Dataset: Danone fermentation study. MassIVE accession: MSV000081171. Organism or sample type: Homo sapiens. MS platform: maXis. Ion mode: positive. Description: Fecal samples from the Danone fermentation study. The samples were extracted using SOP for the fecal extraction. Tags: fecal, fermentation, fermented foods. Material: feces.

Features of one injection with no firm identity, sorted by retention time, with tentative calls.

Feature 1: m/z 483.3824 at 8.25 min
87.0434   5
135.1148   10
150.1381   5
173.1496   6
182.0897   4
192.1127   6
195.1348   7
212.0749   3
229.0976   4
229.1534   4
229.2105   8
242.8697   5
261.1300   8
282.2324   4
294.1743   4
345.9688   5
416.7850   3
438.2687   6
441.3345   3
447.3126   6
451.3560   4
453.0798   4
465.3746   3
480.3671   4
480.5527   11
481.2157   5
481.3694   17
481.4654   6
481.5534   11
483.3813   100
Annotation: Tentative composition C32H51O3+. This scan alone may not settle the call.

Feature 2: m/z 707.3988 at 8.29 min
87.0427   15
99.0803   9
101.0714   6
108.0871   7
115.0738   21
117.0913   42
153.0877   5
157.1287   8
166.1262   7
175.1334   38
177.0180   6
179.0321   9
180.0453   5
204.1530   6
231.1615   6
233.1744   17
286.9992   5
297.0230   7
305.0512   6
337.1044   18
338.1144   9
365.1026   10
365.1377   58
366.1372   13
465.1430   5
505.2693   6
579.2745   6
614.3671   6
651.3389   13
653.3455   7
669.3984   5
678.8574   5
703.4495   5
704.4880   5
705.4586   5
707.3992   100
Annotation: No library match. Formula: undetermined. Low-mass fragments fit 117.0913 C6H13O2+, 101.0714 C4H9N2O+.

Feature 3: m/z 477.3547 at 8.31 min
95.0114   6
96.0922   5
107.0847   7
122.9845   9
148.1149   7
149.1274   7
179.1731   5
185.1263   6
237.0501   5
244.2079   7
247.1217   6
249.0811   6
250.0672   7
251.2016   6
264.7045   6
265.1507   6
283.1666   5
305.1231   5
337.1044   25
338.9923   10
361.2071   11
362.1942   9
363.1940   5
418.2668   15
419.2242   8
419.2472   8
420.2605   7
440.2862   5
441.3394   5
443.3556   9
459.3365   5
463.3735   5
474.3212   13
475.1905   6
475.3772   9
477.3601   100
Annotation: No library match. Formula: undetermined. Low-mass fragments fit 149.1274 C6H17N2O2+, 107.0847 C8H11+.

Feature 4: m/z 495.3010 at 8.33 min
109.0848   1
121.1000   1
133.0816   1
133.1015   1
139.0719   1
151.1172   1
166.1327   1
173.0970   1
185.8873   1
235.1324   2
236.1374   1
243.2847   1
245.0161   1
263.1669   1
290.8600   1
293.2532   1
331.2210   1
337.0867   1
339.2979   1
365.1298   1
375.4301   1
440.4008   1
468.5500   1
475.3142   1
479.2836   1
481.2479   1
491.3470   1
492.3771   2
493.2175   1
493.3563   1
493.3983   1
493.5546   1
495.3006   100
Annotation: Tentative composition C29H45NaO3P+. This ion alone may not settle the call.

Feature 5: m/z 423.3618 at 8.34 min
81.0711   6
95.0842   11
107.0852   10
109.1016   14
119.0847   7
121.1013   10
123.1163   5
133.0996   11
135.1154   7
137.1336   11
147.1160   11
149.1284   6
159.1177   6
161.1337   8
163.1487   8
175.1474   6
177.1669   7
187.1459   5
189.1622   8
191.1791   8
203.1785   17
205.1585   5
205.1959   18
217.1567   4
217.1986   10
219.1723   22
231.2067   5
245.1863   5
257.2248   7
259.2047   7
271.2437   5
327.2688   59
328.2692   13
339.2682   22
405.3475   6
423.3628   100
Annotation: Likely formula C30H46O ([M+H]+, ion C30H47O+). Confidence 0.83.
Annotated peaks: 423.3628: precursor; 339.2682: C24H35O+ loss of C6H12; 327.2688: C23H35O+ loss of C7H12; 259.2047: C18H27O+; 257.2248: C19H29+; 205.1959: C15H25+; 205.1585: C14H21O+; 203.1785: C15H23+; 191.1791: C14H23+; 175.1474: C13H19+; 163.1487: C12H19+; 147.1160: C11H15+; 123.1163: C9H15+; 121.1013: C9H13+; 119.0847: C9H11+; 109.1016: C8H13+; 107.0852: C8H11+

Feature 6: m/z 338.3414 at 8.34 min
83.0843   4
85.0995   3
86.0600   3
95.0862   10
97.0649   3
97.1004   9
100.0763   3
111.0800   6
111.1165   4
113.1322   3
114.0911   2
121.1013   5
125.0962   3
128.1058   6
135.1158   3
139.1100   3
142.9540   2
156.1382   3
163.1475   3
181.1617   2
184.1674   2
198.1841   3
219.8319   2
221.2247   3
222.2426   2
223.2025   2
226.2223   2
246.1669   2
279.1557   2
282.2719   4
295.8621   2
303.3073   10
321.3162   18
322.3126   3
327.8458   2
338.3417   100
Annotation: Probably FA 22:1 amide, C22H43NO, as [M+H]+. Confidence 0.75.
Annotated peaks: 338.3417: precursor; 321.3162: C22H41O+ loss of NH3; 198.1841: C12H24NO+; 163.1475: C12H19+; 156.1382: C9H18NO+; 135.1158: C10H15+; 128.1058: C7H14NO+; 125.0962: C8H13O+; 121.1013: C9H13+; 114.0911: C6H12NO+; 113.1322: C8H17+; 111.1165: C8H15+; 111.0800: C7H11O+; 100.0763: C5H10NO+; 97.1004: C7H13+; 97.0649: C6H9O+; 95.0862: C7H11+; 86.0600: C4H8NO+

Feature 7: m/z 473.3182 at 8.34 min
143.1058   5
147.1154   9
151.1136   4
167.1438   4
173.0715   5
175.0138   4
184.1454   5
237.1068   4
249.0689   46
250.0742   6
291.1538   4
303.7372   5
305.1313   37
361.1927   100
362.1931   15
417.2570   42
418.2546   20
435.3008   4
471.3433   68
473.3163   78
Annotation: Likely formula C29H45O3P ([M+H]+, ion C29H46O3P+). This scan alone may not settle the call. Confidence 0.87.
Annotated peaks: 473.3163: precursor; 435.3008: C26H44O3P+ loss of C3H2; 417.2570: C25H38O3P+ loss of C4H8; 361.1927: C21H30O3P+; 305.1313: C17H22O3P+
Candidates for C29H45O3P [M+H]+, with the chance of each: 0.22 CC(C)(C)c1ccc(OP(C)(=O)Oc2ccc(C(C)(C)C)cc2C(C)(C)C)c(C(C)(C)C)c1; 0.12 bis(2,4-ditert-butylphenyl) methyl phosphite, COP(Oc1ccc(C(C)(C)C)cc1C(C)(C)C)Oc1ccc(C(C)(C)C)cc1C(C)(C)C; 0.10 Cc1cc(C(C)(C)C)c(OP(O)Oc2ccc(C(C)(C)C)cc2C(C)(C)C)c(C(C)(C)C)c1; 0.56 something else

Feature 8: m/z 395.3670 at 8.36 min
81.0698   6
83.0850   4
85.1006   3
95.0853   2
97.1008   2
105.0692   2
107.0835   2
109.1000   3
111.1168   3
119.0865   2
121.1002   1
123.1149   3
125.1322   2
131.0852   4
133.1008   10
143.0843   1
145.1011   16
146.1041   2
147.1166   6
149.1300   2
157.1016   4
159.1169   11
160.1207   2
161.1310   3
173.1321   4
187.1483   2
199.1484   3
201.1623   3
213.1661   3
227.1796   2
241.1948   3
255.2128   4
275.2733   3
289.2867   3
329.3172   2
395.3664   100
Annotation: Tentative composition C29H47+. Confidence 0.88.
Annotated peaks: 395.3664: precursor; 275.2733: C20H35+; 241.1948: C18H25+; 227.1796: C17H23+; 199.1484: C15H19+; 187.1483: C14H19+; 173.1321: C13H17+; 159.1169: C12H15+; 157.1016: C12H13+; 147.1166: C11H15+; 145.1011: C11H13+; 143.0843: C11H11+; 133.1008: C10H13+; 131.0852: C10H11+; 125.1322: C9H17+; 121.1002: C9H13+; 111.1168: C8H15+; 105.0692: C8H9+; 97.1008: C7H13+; 95.0853: C7H11+; 85.1006: C6H13+; 83.0850: C6H11+; 81.0698: C6H9+
Candidates, with the chance of each: 0.19 Ikshusterol, CCC(CCC(C)C1CCC2C3C(O)C=C4CC(O)CCC4(C)C3CCC12C)C(C)C as [M+H-2H2O]+; 0.04 Stigmast-4-ene-3,6-diol, CCC(CCC(C)C1CCC2C3CC(O)C4=CC(O)CCC4(C)C3CCC12C)C(C)C as [M+H-2H2O]+; 0.04 CCC(CCC(C)C1CCC2C3C=CC4=CC=CCC4(C)C3CCC12C)C(C)C as [M+H]+; 0.73 something else

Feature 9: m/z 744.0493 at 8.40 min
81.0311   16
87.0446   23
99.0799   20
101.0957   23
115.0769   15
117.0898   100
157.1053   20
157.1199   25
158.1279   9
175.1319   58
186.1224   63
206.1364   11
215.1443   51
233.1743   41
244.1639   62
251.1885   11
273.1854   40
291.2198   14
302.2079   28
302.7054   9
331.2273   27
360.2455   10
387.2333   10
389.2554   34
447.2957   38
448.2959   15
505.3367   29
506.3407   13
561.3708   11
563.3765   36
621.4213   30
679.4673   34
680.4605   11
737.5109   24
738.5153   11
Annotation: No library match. Formula: undetermined. Low-mass fragments fit 158.1279 C7H16N3O+, 87.0446 C4H7O2+.

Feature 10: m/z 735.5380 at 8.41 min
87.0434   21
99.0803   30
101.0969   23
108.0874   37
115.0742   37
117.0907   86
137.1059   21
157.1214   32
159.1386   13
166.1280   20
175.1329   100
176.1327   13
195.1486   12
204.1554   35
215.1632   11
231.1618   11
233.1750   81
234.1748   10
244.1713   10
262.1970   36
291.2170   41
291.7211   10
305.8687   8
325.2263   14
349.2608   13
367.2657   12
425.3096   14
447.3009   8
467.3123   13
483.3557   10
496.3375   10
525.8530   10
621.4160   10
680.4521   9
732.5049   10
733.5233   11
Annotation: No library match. Formula: undetermined. Low-mass fragments fit 159.1386 C9H19O2+, 87.0434 C4H7O2+.

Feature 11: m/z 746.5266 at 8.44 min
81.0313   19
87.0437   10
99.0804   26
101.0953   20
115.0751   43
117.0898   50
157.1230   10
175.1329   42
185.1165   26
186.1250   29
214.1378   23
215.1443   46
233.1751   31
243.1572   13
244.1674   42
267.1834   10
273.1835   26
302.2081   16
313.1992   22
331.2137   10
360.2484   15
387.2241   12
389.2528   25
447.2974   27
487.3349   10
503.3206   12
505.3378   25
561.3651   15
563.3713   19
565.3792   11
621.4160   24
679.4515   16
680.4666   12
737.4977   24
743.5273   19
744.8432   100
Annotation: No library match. Formula: undetermined. Low-mass fragments fit 157.1230 C9H17O2+, 87.0437 C4H7O2+.

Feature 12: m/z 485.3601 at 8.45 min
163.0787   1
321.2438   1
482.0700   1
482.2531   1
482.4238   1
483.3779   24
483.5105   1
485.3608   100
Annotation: Tentative composition C29H50NaO4+. This ion alone may not settle the call.

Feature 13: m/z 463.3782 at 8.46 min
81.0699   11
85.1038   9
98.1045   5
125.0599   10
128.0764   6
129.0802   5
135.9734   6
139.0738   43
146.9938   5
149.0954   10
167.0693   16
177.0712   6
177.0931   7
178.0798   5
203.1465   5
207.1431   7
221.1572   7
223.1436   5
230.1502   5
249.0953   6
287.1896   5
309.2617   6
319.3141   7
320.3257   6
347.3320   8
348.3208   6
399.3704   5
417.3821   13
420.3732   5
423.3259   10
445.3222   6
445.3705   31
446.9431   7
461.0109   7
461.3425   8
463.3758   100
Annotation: Tentative composition C29H51O4+.

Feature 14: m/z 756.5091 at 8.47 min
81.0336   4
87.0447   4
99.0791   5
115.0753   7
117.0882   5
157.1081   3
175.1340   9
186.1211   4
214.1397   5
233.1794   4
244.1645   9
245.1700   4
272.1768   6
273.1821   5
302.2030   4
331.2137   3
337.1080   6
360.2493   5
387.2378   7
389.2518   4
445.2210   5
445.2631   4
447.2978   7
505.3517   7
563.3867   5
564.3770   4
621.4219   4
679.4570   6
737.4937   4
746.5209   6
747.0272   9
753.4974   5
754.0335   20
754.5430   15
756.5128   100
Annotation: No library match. Formula: undetermined. Low-mass fragments fit 115.0753 C6H11O2+, 87.0447 C4H7O2+, 81.0336 C5H5O+.

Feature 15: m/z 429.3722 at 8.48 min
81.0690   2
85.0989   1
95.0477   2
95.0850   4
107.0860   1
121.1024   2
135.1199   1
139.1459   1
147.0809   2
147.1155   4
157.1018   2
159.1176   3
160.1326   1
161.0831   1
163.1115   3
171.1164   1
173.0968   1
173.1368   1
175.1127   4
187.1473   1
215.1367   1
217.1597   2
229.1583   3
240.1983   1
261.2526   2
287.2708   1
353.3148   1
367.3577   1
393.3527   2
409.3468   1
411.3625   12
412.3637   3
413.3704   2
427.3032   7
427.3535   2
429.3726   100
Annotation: Ion formula C29H49O2+; adduct and structure open.

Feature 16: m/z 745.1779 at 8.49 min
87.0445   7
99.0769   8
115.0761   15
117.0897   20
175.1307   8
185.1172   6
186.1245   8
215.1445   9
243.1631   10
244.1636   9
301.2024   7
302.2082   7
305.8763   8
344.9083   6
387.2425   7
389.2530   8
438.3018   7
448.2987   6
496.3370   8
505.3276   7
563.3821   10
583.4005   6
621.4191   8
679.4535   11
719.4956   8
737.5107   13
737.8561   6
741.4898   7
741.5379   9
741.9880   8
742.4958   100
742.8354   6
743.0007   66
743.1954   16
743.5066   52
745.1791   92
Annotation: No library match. Formula: undetermined. Low-mass fragments fit 115.0761 C6H11O2+, 87.0445 C4H7O2+.
